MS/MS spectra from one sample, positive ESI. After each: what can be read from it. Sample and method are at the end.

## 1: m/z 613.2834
81.0705 26
85.0655 22
107.0860 32
119.0859 24
126.0222 336 C2H8NO3S+
145.1013 28
147.1170 31
149.0963 24
157.1016 25
159.1169 60 C12H15+
161.1326 27
171.1171 22
183.1171 24
185.1326 35
199.1483 68 C15H19+
208.0640 130 C7H14NO4S+
209.1327 131
211.1487 38
213.1641 77 C16H21+
223.1486 24
225.1638 30
227.1434 154 C16H19O+
227.1786 68
229.1591 28
241.1588 20
241.1949 41 C18H25+
295.2417 20
319.2421 246
337.2527 526
462.2676 999
480.2780 296
498.2889 151
516.3000 55 C26H46NO7S+ loss of H3NO3S
Annotation: Composition C26H49N2O10S2+; not identified further. Likely class: Steroids and steroid derivatives. Estimated probability 0.97. Elutes at 283 s.

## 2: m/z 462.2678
81.0705 95 C6H9+
85.0654 59 C5H9O+
93.0704 58 C7H9+
95.0861 90 C7H11+
105.0703 80 C8H9+
107.0860 127 C8H11+
119.0859 96 C9H11+
121.1014 62 C9H13+
126.0222 999 C2H8NO3S+
131.0858 71 C10H11+
133.1014 106 C10H13+
135.1171 63 C10H15+
145.1013 104 C11H13+
147.1169 77 C11H15+
157.1013 106 C12H13+
159.1169 189 C12H15+
161.1325 66 C12H17+
171.1168 79 C13H15+
173.1325 55 C13H17+
183.1170 80 C14H15+
185.1326 142 C14H17+
199.1483 214 C15H19+
201.1639 58 C15H21+
208.0640 272 C7H14NO4S+
209.1326 383 C16H17+
211.1482 104 C16H19+
213.1638 186 C16H21+
223.1480 65 C17H19+
225.1638 100 C17H21+
227.1434 330 C16H19O+
227.1786 160
241.1953 109 C18H25+
295.2420 74 C22H31+ loss of C4H9NO4S
319.2422 466 C24H31+ loss of C2H9NO4S
337.2526 818 C24H33O+ loss of C2H7NO3S
462.2674 763 precursor
Annotation: Best ion formula, uncertain: C26H40NO4S+. Estimated probability 0.64. Elutes at 287 s.

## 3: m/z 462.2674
81.0705 98 C6H9+
93.0704 69 C7H9+
95.0861 91 C7H11+
105.0704 91 C8H9+
107.0859 117 C8H11+
109.1015 63 C8H13+
119.0859 95 C9H11+
121.1015 66 C9H13+
126.0222 999 C2H8NO3S+
131.0857 71 C10H11+
133.1014 96 C10H13+
145.1012 111 C11H13+
147.1169 85 C11H15+
157.1013 110 C12H13+
159.1169 188 C12H15+
161.1326 67 C12H17+
171.1168 84 C13H15+
173.1327 63 C13H17+
183.1170 81 C14H15+
185.1326 129 C14H17+
199.1482 229 C15H19+
201.1640 63 C15H21+
208.0640 286 C7H14NO4S+
209.1326 388 C16H17+
211.1483 111 C16H19+
213.1638 196 C16H21+
223.1481 64 C17H19+
225.1638 104 C17H21+
227.1433 346 C16H19O+
227.1787 170
229.1592 61 C16H21O+
241.1954 116 C18H25+
295.2424 70 C22H31+ loss of C4H9NO4S
319.2422 478 C24H31+ loss of C2H9NO4S
337.2526 873 C24H33O+ loss of C2H7NO3S
462.2673 822 precursor
Annotation: Best ion formula, uncertain: C26H40NO4S+. Estimated probability 0.64. Elutes at 295 s.

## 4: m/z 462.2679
81.0705 93 C6H9+
93.0704 67 C7H9+
95.0861 86 C7H11+
105.0704 78 C8H9+
107.0860 128 C8H11+
109.1016 72 C8H13+
119.0858 87 C9H11+
121.1015 75 C9H13+
126.0222 999 C2H8NO3S+
131.0858 75 C10H11+
133.1013 93 C10H13+
143.0857 58 C11H11+
145.1012 107 C11H13+
147.1169 88 C11H15+
157.1012 103 C12H13+
159.1170 203 C12H15+
161.1326 76 C12H17+
171.1169 75 C13H15+
173.1327 60 C13H17+
183.1170 81 C14H15+
185.1326 131 C14H17+
199.1483 218 C15H19+
201.1639 58 C15H21+
208.0640 287 C7H14NO4S+
209.1326 384 C16H17+
211.1483 109 C16H19+
213.1639 178 C16H21+
223.1482 65 C17H19+
225.1638 96 C17H21+
227.1434 331 C16H19O+
227.1787 165
241.1953 112 C18H25+
295.2423 70 C22H31+ loss of C4H9NO4S
319.2422 460 C24H31+ loss of C2H9NO4S
337.2527 819 C24H33O+ loss of C2H7NO3S
462.2673 765 precursor
Annotation: Best ion formula, uncertain: C26H40NO4S+. Estimated probability 0.64. Elutes at 303 s.

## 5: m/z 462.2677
81.0705 97 C6H9+
93.0705 60 C7H9+
95.0861 92 C7H11+
105.0703 84 C8H9+
107.0859 111 C8H11+
109.1016 65 C8H13+
119.0859 87 C9H11+
121.1015 77 C9H13+
126.0222 999 C2H8NO3S+
131.0858 72 C10H11+
133.1013 85 C10H13+
135.1168 60 C10H15+
145.1013 106 C11H13+
147.1169 82 C11H15+
157.1014 110 C12H13+
159.1170 186 C12H15+
161.1326 74 C12H17+
171.1170 77 C13H15+
183.1171 76 C14H15+
185.1327 130 C14H17+
199.1483 206 C15H19+
208.0640 281 C7H14NO4S+
209.1327 381 C16H17+
211.1483 99 C16H19+
213.1639 193 C16H21+
223.1484 60 C17H19+
225.1638 88 C17H21+
227.1434 318 C16H19O+
227.1788 159 C17H23+
229.1590 55 C16H21O+
241.1950 105 C18H25+
295.2425 71 C22H31+ loss of C4H9NO4S
319.2422 475 C24H31+ loss of C2H9NO4S
337.2527 833 C24H33O+ loss of C2H7NO3S
419.2476 56
462.2673 806 precursor
Annotation: Best ion formula, uncertain: C26H40NO4S+. Estimated probability 0.64. Elutes at 315 s.

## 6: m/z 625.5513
69.0706 22
70.0658 411 C4H8N+
83.0862 25
95.0860 21
97.1017 23
104.1075 26
115.0869 999 C5H11N2O+
116.0709 97 C5H10NO2+
133.0971 23
141.0660 26
251.2370 32
319.3104 22
347.3057 57
357.3115 22
365.3163 216 C22H41N2O2+
366.3004 54 C22H40NO3+
383.3270 111 C22H43N2O3+
625.5514 77 precursor
Annotation: C37H73N2O5+; most likely C37H72N2O5 as [M+H]+. No structure assigned. Likely class: Carboxylic acids and derivatives. Estimated probability 0.99. Elutes at 321 s.
Possible structures for C37H72N2O5 [M+H]+ (probability): 0.19 Ornithine-containing lipid, CC(C)CCCCCCCCCCCC(=O)OC(CCCCCCCCCCCC(C)C)CC(=O)NC(CCCN)C(=O)O | 0.05 CCCCCCCCCCCCCCC(CC(=O)NC(CCCN)C(=O)O)OC(=O)CCCCCCCCCCCC(C)C (in silico) | 0.76 other

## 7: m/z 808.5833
57.0707 56 C4H9+
67.0550 76 C5H7+
69.0706 34
71.0737 45
71.0863 54 C5H11+
81.0705 106 C6H9+
83.0862 35
85.1018 34
86.0971 487 C5H12N+
93.0704 21
95.0861 96 C7H11+
97.1018 31
104.1075 37
109.1016 51 C8H13+
123.1172 23
146.9819 999 C2H5NaO4P+
603.5352 38
625.5174 129
749.5104 33
Annotation: C44H84NNaO8P+; most likely C44H84NO8P as [M+Na]+. No structure assigned. Likely class: Glycerophospholipids. Estimated probability 0.73. Elutes at 329 s.

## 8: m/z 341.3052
53.0031 7
55.0551 24 C4H7+
57.0344 57 C3H5O+
57.0708 288 C4H9+
58.0661 11
67.0551 43 C5H7+
69.0707 49 C5H9+
71.0863 236 C5H11+
76.0766 10
81.0706 78 C6H9+
83.0862 64 C6H11+
85.0655 6
85.1018 154 C6H13+
89.0604 8
93.0708 7
95.0861 121 C7H11+
97.1018 63 C7H13+
103.0760 8
109.1016 66 C8H13+
111.1174 26 C8H15+
121.1013 7
123.0420 17
123.1171 27 C9H15+
135.1170 7
137.1328 12 C10H17+
193.0835 6
267.1205 7
267.2679 11
285.2794 11
341.3054 999 precursor
Annotation: Likely the lipid MG 18:0 (C21H42O4, [M+H-H2O]+). Estimated probability 0.81. Elutes at 334 s.

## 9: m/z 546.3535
86.0971 154 C5H12N+
104.1075 999 C5H14NO+
146.9819 150 C2H5NaO4P+
341.3053 61 C21H41O3+
487.2799 324 C23H45NaO7P+ loss of C3H9N
546.3533 88 precursor
Annotation: C26H54NNaO7P+; most likely C26H54NO7P as [M+Na]+. No structure assigned. Likely class: Glycerophospholipids. Estimated probability 0.98. Elutes at 335 s.

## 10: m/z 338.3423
55.0551 154 C4H7+
57.0707 351 C4H9+
67.0550 116 C5H7+
69.0706 490 C5H9+
71.0863 275 C5H11+
72.0816 54 C4H10N+
81.0706 330 C6H9+
83.0862 562 C6H11+
85.1018 177 C6H13+
86.0606 84 C4H8NO+
93.0705 117 C7H9+
95.0861 347 C7H11+
97.0653 154 C6H9O+
97.1017 518 C7H13+
100.0762 173 C5H10NO+
107.0860 121 C8H11+
109.1017 251 C8H13+
111.0809 164 C7H11O+
111.1172 299 C8H15+
114.0918 203 C6H12NO+
121.1015 226 C9H13+
123.1171 118 C9H15+
125.0964 107 C8H13O+
125.1326 83 C9H17+
128.1072 107 C7H14NO+
135.1170 262 C10H15+
137.1324 64 C10H17+
139.1119 77 C9H15O+ loss of C13H29N
142.1228 69 C8H16NO+ loss of C14H28
149.1326 186 C11H17+ loss of C11H27NO
153.1274 57 C10H17O+ loss of C12H27N
163.1483 118 C12H19+ loss of C10H25NO
177.1641 71 C13H21+ loss of C9H23NO
303.3047 320 C22H39+ loss of H2O + NH3
321.3155 350 C22H41O+ loss of NH3
338.3419 999 precursor
Annotation: C22H44NO+; most likely C22H43NO as [M+H]+. No structure assigned. Likely class: Fatty Acyls. Estimated probability 0.96. Elutes at 343 s.

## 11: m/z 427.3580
55.0550 35
57.0707 58 C4H9+
69.0707 193 C5H9+
71.0863 27
81.0706 50 C6H9+
83.0862 121 C6H11+
85.0290 24
95.0859 46 C7H11+
97.1016 53 C7H13+
109.1016 38
111.1172 32
123.0420 99
123.1171 30
137.0574 28
149.0968 52 C10H13O+
151.0751 29
163.1121 51 C11H15O+
165.0912 999 C10H13O2+
175.1118 28
177.0906 71 C11H13O2+
179.1062 31
191.1066 57 C12H15O2+
193.0832 27
197.0785 20
203.1073 60 C13H15O2+
205.1225 100 C13H17O2+
209.0786 88
219.1385 27
223.0936 25
231.1378 24
237.1091 40
267.1211 46
289.2168 21
427.3589 93 precursor
Annotation: C29H47O2+; most likely C29H46O2 as [M+H]+. No structure assigned. Likely class: Prenol lipids. Estimated probability 0.82. Elutes at 347 s.
Possible structures for C29H46O2 [M+H]+ (probability): 0.49 CC(C)=CCCC(C)=CCCC(C)CCCC1(C)CCc2c(C)c(O)c(C)c(C)c2O1 | 0.51 other

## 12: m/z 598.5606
55.0552 60 C4H7+
57.0707 89 C4H9+
61.0115 578 C2H5S+
67.0550 172 C5H7+
69.0707 150 C5H9+
70.0659 161 C4H8N+
71.0863 75 C5H11+
81.0706 364 C6H9+
83.0862 173 C6H11+
85.1019 40
87.0269 30
90.0378 106 C3H8NS+
95.0862 365 C7H11+
97.1017 172 C7H13+
109.1017 255 C8H13+
111.1173 53 C8H15+
123.1172 98 C9H15+
137.1327 46 C10H17+
238.2532 130 C16H32N+
239.2380 25
252.2694 32
266.2845 662 C18H36N+
267.2686 59 C18H35O+
269.2304 59 C17H33S+
284.2949 42 C18H38NO+
286.2565 182 C17H36NS+
287.2401 43 C17H35OS+
297.2613 371 C19H37S+
304.2671 45 C17H38NOS+
314.2878 999 C19H40NS+
315.2720 222 C19H39OS+
332.2983 314 C19H42NOS+
532.5472 23
550.5586 60 C36H72NO2+ loss of CH4S
580.5496 297 C37H74NOS+ loss of H2O
598.5602 114 precursor
Annotation: Best ion formula, uncertain: C37H76NO2S+. Estimated probability 0.62. Elutes at 349 s.

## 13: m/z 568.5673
55.0552 36
56.0504 40
57.0708 95 C4H9+
60.0452 801 C2H6NO+
67.0550 121 C5H7+
69.0706 86 C5H9+
70.0659 83 C4H8N+
71.0863 65 C5H11+
74.0611 25
81.0705 176 C6H9+
83.0862 94 C6H11+
85.1019 47 C6H13+
88.0765 21
95.0861 249 C7H11+
97.1017 95 C7H13+
109.1016 110 C8H13+
111.1175 28
123.1171 51 C9H15+
238.2537 25
254.2859 60
256.2638 82 C16H34NO+
266.2843 341 C18H36N+
270.2799 27
282.2793 163 C18H36NO+
284.2949 999 C18H38NO+
294.3160 43 C20H40N+
300.2898 259 C18H38NO2+
302.3059 107 C18H40NO2+
310.3108 34
311.2948 24
312.3259 236 C20H42NO+
328.3221 36
532.5474 67 C36H70NO+ loss of 2 H2O
550.5563 840 C36H72NO2+ loss of H2O
568.5671 218 precursor
Annotation: Likely the lipid Cer 36:0;O2 (C36H73NO3, [M+H]+). Estimated probability 0.78. Elutes at 353 s.

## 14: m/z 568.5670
56.0504 28
57.0707 30
60.0452 380 C2H6NO+
67.0549 33
69.0706 21
71.0862 23
79.0549 26
81.0707 39
82.0658 60 C5H8N+
93.0705 29
95.0860 50 C7H11+
109.1015 20
121.1015 27
236.2373 54 C16H30N+
252.2685 73 C17H34N+
264.2688 999 C18H34N+
270.2790 29
282.2794 252 C18H36NO+
284.2946 44 C18H38NO+
300.2897 214 C18H38NO2+
312.3260 124 C20H42NO+
328.3221 30
568.5734 111 precursor
Annotation: Likely the lipid Cer 36:0;O2 (C36H73NO3, [M+H]+). Estimated probability 0.84. Elutes at 377 s.

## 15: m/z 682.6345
55.0551 39
56.0503 58 C3H6N+
57.0707 63 C4H9+
60.0452 842 C2H6NO+
67.0550 91 C5H7+
69.0706 74 C5H9+
71.0863 50 C5H11+
72.0452 31
74.0608 22
79.0550 49 C6H7+
81.0705 134 C6H9+
82.0659 23
83.0863 92 C6H11+
85.1019 29
86.0607 132 C4H8NO+
90.0554 37
93.0704 46 C7H9+
95.0860 169 C7H11+
97.1017 83 C7H13+
107.0861 35
109.1015 101 C8H13+
111.1169 40
121.1014 54 C9H13+
123.1173 35
135.1172 32
252.2686 122 C17H34N+
254.2845 50 C17H36N+
264.2687 524 C18H34N+
265.2526 165 C18H33O+
270.2792 85 C17H36NO+
282.2793 999 C18H36NO+
300.2900 292 C18H38NO2+
318.3008 39
424.3789 55 C26H50NO3+
646.6148 80 C42H80NO3+ loss of 2 H2O
664.6237 340 C42H82NO4+ loss of H2O
Annotation: A weak lead: Cer 42:1;O4, C42H83NO5, [M+H]+. Estimated probability 0.53. Elutes at 382 s.

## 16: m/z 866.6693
69.9306 61
203.0538 133 C6H12NaO6+
299.0505 89
378.1582 79
407.2169 85
417.2516 79 C24H35NO5+•
502.3343 266 C24H49NNaO8+
541.4243 73
791.5923 77
866.6702 999 precursor
Annotation: Best ion formula, uncertain: C48H93NNaO10+. Estimated probability 0.59. Elutes at 397 s.

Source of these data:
Sample origin: Mus musculus
Mass spectrometer: Q Exactive
Study design: Mouse fecal samples from ApoE knockout mice were analysed by LC-MS/MS to validate novel bile acid conjugates annotated by the COSMIC workflow. Runs include synthetic bile acid standards, fecal samples and samples spiked with standards.
Genotype: ApoE knockout
Treatment: no spike-in
Material: feces
Dataset: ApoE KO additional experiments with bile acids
Tags: Fecal, Mice, Bile acids
